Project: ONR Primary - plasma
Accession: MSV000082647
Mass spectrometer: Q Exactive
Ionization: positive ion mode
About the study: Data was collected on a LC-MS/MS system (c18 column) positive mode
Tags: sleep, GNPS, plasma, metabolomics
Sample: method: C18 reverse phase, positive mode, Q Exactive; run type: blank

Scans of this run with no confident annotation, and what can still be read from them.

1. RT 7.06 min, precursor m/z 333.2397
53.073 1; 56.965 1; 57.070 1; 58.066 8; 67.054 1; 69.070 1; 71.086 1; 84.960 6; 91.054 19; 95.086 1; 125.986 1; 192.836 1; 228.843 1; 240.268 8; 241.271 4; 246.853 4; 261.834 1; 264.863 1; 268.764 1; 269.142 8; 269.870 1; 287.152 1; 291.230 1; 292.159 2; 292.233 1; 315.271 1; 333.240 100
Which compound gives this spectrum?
Composition C19H34NaO3+; not identified further. Another ion of the same compound would help confirm this.

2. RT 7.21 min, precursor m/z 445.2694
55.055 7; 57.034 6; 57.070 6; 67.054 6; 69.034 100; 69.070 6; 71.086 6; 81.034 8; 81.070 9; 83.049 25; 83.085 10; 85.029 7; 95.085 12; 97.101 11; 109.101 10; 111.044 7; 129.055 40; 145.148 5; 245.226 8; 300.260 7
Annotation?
By mass alone: 129.055 C6H9O3+, 109.101 C8H13+, 97.101 C7H13+, 95.085 C7H11+, 85.029 C4H5O2+, 83.085 C6H11+, 83.049 C5H7O+, 81.070 C6H9+, 81.034 C5H5O+, 71.086 C5H11+, 69.070 C5H9+, 69.034 C4H5O+, 67.054 C5H7+, 57.070 C4H9+, 57.034 C3H5O+, 55.055 C4H7+. Ranked ion formulas (unconfirmed): C23H42O6P+ (score 0.13, explains 93%); C21H43NaO6P+ (score 0.09, explains 93%). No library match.

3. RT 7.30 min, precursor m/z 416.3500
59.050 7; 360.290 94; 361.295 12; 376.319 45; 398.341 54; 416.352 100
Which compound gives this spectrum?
Precursor loses H2O to 398.341. Ranked ion formulas (unconfirmed): C27H46NO2+ (score 0.89, explains 88%). Top candidate: [M+H]+ of C27H45NO2. If C27H46NO2+: fragment formulas: 398.341 C27H44NO+, 376.319 C24H42NO2+, 360.290 C23H38NO2+, 59.050 C3H7O+. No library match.

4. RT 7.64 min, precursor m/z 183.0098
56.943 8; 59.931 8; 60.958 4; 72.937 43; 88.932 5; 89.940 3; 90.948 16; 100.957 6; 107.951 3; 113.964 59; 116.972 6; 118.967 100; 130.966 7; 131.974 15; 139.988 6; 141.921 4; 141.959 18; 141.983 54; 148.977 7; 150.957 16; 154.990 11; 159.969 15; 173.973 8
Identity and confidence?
Reads as inorganic or metal-containing ion. (p = 0.80)

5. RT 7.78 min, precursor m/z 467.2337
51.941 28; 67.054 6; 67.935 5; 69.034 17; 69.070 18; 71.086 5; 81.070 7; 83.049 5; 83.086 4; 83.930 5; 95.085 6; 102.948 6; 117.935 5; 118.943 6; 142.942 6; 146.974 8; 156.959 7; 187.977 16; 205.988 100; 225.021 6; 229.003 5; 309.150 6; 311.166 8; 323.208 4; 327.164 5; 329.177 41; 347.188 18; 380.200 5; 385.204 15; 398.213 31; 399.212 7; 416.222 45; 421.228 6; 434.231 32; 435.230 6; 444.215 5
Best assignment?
By mass alone: 95.085 C7H11+, 81.070 C6H9+, 71.086 C5H11+, 69.070 C5H9+, 69.034 C4H5O+, 67.054 C5H7+. No confident formula. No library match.

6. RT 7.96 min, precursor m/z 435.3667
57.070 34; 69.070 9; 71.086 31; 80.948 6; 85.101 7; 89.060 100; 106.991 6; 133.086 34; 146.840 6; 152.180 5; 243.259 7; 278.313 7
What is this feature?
Tentatively CCCCCCCCCCCCCCOCCOCCOCCOCCOCCO or a related isomer (C24H50O6, [M+H]+). (p = 0.51).
Annotated peaks: m/z 85.101 C6H13+; m/z 71.086 C5H11+; m/z 69.070 C5H9+; m/z 57.070 C4H9+
Chance of each structure for C24H50O6 [M+H]+: CCCCCCCCCCCCCCOCCOCCOCCOCCOCCO, p=0.51; none of these, p=0.49

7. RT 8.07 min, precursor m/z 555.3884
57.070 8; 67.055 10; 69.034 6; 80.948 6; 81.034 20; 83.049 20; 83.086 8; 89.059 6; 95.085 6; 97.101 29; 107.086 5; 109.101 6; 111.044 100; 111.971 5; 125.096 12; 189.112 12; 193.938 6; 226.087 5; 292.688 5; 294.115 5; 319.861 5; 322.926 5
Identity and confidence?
Ranked ion formulas (unconfirmed): C31H55O8+ (score 0.69, explains 79%). Top candidate: [M+H]+ of C31H54O8. If C31H55O8+: fragment formulas: 189.112 C9H17O4+, 125.096 C8H13O+, 111.044 C6H7O2+, 109.101 C8H13+, 107.086 C8H11+, 97.101 C7H13+, 95.085 C7H11+, 83.086 C6H11+, 83.049 C5H7O+, 81.034 C5H5O+, 69.034 C4H5O+, 67.055 C5H7+, 57.070 C4H9+. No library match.

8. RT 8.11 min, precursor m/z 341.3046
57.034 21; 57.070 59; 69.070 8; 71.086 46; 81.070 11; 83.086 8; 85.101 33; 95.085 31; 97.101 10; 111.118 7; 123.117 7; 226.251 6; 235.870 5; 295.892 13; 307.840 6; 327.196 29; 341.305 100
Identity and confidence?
Tentatively the lipid MG 18:0 (C21H42O4, [M+H-H2O]+). (p = 0.56).
Annotated peaks: m/z 341.305 C21H41O3+ precursor; m/z 123.117 C9H15+; m/z 111.118 C8H15+; m/z 97.101 C7H13+; m/z 95.085 C7H11+; m/z 85.101 C6H13+; m/z 83.086 C6H11+; m/z 81.070 C6H9+; m/z 71.086 C5H11+; m/z 69.070 C5H9+; m/z 57.070 C4H9+; m/z 57.034 C3H5O+

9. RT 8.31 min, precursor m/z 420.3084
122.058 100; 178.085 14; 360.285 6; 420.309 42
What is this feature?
Tentative composition C23H43NNaO4+. Another ion of the same compound would help confirm this. (p = 0.85).
Annotated peaks: m/z 420.309 C23H43NNaO4+ precursor; m/z 178.085 C8H13NNaO2+; m/z 122.058 C5H9NNaO+

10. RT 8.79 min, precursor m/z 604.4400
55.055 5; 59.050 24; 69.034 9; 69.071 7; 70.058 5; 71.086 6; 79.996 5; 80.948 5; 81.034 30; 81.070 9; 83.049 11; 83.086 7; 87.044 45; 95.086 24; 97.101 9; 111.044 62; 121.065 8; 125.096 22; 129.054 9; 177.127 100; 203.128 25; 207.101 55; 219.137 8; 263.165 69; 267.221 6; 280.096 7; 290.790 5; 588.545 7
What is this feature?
By mass alone: 121.065 C8H9O+, 111.044 C6H7O2+, 97.101 C7H13+, 95.086 C7H11+, 87.044 C4H7O2+, 83.086 C6H11+, 83.049 C5H7O+, 81.070 C6H9+, 81.034 C5H5O+, 71.086 C5H11+, 69.071 C5H9+, 69.034 C4H5O+, 59.050 C3H7O+, 55.055 C4H7+. Ranked ion formulas (unconfirmed): C32H62NO9+ (score 0.30, explains 97%). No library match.

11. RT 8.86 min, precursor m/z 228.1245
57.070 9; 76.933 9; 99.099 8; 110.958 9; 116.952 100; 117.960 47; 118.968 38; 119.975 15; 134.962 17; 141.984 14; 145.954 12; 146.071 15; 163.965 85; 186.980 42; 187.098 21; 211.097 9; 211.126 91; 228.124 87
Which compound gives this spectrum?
By mass alone: 146.071 C8H8N3+, 57.070 C4H9+. No confident formula. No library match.

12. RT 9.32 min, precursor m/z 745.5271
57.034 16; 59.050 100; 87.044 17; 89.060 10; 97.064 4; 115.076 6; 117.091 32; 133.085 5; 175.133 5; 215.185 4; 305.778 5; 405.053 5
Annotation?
By mass alone: 115.076 C6H11O2+, 89.060 C4H9O2+, 87.044 C4H7O2+, 59.050 C3H7O+, 57.034 C3H5O+. Ranked ion formulas (unconfirmed): C44H73O9+ (score 0.21, explains 90%). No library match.

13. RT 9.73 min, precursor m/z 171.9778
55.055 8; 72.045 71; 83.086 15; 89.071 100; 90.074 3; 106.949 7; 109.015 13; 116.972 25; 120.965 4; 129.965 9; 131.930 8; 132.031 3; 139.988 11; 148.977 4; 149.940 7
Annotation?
No confident formula. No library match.

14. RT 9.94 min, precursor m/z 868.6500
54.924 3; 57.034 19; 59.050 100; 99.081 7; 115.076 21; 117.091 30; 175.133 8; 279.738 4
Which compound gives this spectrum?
By mass alone: 117.091 C6H13O2+, 115.076 C6H11O2+, 99.081 C6H11O+, 59.050 C3H7O+, 57.034 C3H5O+. No confident formula. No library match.

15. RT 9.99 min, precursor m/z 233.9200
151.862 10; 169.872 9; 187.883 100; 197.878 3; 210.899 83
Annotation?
Reads as inorganic or metal-containing ion. (p = 0.80)

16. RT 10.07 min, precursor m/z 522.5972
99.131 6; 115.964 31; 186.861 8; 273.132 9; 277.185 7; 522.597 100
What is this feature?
Composition C36H76N+; not identified further.

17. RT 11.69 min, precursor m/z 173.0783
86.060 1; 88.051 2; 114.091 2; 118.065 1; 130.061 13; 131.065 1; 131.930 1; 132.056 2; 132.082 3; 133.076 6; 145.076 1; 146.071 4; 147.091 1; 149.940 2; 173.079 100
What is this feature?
No confident formula. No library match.

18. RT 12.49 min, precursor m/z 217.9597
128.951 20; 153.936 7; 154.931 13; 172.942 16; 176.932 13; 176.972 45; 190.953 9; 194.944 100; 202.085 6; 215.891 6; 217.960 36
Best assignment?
Reads as inorganic or metal-containing ion. (p = 0.80)
